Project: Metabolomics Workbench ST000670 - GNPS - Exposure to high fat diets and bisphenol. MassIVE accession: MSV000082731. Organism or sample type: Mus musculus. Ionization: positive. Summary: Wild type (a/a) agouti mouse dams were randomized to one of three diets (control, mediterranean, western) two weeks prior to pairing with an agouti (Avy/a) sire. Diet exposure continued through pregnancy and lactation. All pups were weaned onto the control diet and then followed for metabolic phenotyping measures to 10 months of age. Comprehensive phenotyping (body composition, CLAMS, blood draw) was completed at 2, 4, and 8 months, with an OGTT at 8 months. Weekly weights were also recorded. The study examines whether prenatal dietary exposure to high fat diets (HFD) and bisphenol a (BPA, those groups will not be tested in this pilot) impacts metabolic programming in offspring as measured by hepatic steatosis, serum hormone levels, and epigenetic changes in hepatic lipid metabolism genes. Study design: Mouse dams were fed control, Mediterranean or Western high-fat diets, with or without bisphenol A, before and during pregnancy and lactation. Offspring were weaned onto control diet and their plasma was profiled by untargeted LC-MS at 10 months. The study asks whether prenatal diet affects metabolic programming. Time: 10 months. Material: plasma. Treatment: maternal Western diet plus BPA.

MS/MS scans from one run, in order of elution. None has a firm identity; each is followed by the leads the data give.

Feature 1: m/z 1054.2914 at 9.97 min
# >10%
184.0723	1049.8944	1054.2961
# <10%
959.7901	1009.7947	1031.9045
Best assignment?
Likely siloxane background ion. A better scan would help confirm this. (p = 0.90)

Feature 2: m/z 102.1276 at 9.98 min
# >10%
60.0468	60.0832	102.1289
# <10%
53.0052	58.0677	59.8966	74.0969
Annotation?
Ion formula probably C6H16N+.

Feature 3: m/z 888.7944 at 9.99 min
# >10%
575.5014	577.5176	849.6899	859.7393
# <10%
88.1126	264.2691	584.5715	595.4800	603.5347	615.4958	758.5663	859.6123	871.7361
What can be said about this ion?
Ion formula C56H106NO6+; adduct and structure open. A better scan would help confirm this.

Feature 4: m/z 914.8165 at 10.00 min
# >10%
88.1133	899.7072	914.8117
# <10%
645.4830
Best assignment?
Ion formula probably C58H108NO6+. Some main peaks are unassigned, so the spectrum may be mixed.

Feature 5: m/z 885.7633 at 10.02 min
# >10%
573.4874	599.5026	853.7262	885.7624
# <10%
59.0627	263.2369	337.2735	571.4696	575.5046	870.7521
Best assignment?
Ion formula probably C55H101N2O6+. This ion alone may not settle the call. (p = 0.84).
Fragment ions: 885.7624 C55H101N2O6+ (precursor); 573.4874 C37H65O4+

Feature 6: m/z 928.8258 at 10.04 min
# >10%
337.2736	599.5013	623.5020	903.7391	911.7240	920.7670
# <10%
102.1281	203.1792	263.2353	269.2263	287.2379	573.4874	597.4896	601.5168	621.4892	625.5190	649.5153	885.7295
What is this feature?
Ion formula probably C59H110NO6+.
Fragment ions: 601.5168 C39H69O4+; 599.5013 C39H67O4+; 337.2736 C21H37O3+; 269.2263 C20H29+

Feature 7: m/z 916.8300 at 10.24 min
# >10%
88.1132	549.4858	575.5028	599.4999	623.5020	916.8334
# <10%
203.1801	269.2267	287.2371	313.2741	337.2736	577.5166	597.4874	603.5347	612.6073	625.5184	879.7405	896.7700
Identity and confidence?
Ion C58H110NO6+, likely [M+NH4]+ of C58H106O6; structure open. (p = 0.82).
Fragment ions: 916.8334 C58H110NO6+ (precursor); 577.5166 C37H69O4+; 575.5028 C37H67O4+; 549.4858 C35H65O4+; 337.2736 C21H37O3+; 313.2741 C19H37O3+

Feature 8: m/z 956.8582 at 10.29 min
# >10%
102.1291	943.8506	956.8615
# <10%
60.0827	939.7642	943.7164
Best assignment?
Ion formula probably C61H114NO6+. A better scan would help confirm this.

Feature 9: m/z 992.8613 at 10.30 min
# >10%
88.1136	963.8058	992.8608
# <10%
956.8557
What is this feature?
Ion formula probably C64H114NO6+. A better scan would help confirm this.

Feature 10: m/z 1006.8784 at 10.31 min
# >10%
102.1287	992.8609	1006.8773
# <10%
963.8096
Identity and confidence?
Ion formula probably C65H116NO6+. Likely class: Glycerolipids. (p = 0.88).
Fragment ions: 1006.8773 C65H116NO6+ (precursor); 992.8609 C64H114NO6+ (loss of CH2)

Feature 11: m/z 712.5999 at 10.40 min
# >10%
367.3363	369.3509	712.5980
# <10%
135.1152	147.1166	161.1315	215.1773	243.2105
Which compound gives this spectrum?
A weak lead: CE 22:7, C49H74O2, [M+NH4]+. (p = 0.65).
Fragment ions: 712.5980 C49H78NO2+ (precursor); 369.3509 C27H45+; 367.3363 C27H43+

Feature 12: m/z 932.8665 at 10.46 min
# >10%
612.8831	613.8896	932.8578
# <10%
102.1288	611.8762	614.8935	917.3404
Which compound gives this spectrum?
Ion formula probably C59H114NO6+. A better scan would help confirm this. Some main peaks are unassigned, so the spectrum may be mixed.

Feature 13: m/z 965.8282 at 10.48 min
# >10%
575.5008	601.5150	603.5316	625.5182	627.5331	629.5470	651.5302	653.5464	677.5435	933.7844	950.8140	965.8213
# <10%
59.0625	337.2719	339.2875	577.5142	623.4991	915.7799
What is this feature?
Ion formula probably C61H109N2O6+. This ion alone may not settle the call. (p = 0.82).
Fragment ions: 965.8213 C61H109N2O6+ (precursor); 677.5435 C40H73N2O6+; 651.5302 C38H71N2O6+; 623.4991 C36H67N2O6+; 577.5142 C32H69N2O6+; 339.2875 C21H39O3+; 337.2719 C21H37O3+

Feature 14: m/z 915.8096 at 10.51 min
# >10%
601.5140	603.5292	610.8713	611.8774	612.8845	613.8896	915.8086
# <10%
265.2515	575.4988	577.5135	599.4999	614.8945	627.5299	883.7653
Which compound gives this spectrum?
Ion formula probably C57H107N2O6+. This ion alone may not settle the call. Some main peaks are unassigned, so the spectrum may be mixed.

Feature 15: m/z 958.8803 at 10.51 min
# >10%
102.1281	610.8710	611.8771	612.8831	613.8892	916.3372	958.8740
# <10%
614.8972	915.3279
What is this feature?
Ion formula probably C61H116NO6+. A better scan would help confirm this. Some main peaks are unassigned, so the spectrum may be mixed.

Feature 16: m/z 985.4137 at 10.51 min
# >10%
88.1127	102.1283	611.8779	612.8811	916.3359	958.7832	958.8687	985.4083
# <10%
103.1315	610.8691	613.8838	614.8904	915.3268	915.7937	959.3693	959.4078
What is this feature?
Fragments with one fitting formula: 102.1283 C6H16N+, 88.1127 C5H14N+.

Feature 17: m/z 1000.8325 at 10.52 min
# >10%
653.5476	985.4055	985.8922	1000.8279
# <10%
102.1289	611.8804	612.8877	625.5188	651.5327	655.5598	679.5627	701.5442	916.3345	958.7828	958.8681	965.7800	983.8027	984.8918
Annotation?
Ion formula C65H110NO6+; adduct and structure open.

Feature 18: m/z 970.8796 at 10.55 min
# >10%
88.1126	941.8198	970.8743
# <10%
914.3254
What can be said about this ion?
Ion formula probably C62H116NO6+. (p = 0.82)

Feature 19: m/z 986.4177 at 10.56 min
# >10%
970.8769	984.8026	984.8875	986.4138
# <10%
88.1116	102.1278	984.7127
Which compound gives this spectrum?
Fragments with one fitting formula: 102.1278 C6H16N+, 88.1116 C5H14N+.

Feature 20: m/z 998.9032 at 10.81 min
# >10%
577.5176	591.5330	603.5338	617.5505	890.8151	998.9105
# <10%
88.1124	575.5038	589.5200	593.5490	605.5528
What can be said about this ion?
Ion formula probably C64H120NO6+. A better scan would help confirm this. (p = 0.81).
Fragment ions: 998.9105 C64H120NO6+ (precursor); 890.8151 C56H108NO6+; 617.5505 C40H73O4+; 603.5338 C39H71O4+; 593.5490 C38H73O4+; 591.5330 C38H71O4+; 589.5200 C38H69O4+; 577.5176 C37H69O4+; 575.5038 C37H67O4+

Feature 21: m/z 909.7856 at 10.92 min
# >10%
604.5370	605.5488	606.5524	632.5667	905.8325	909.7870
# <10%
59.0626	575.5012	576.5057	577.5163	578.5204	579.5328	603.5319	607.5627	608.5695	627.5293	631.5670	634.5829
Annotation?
Ion formula probably C57H106NaO6+. (p = 0.58)

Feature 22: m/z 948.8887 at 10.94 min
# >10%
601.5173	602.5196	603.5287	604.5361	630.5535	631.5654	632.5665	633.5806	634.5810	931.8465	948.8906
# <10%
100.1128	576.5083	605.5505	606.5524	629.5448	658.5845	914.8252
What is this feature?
Ion formula probably C60H118NO6+. Some main peaks are unassigned, so the spectrum may be mixed.

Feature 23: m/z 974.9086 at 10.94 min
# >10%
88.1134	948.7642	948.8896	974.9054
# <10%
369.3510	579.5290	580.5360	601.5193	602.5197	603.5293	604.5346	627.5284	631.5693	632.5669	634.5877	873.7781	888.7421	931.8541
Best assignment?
Ion formula probably C62H120NO6+. Likely class: Glycerolipids. (p = 0.76).
Fragment ions: 974.9054 C62H120NO6+ (precursor); 948.8896 C60H118NO6+ (loss of C2H2); 631.5693 C41H75O4+

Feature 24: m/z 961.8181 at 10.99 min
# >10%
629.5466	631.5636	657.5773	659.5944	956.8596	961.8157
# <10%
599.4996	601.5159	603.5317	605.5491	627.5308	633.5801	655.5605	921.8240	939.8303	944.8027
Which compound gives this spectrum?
Ion formula probably C61H110NaO6+.

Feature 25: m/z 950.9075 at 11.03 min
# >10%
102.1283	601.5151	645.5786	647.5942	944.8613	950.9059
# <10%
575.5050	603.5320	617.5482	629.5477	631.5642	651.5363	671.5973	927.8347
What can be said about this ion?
Ion formula probably C60H120NO6+.
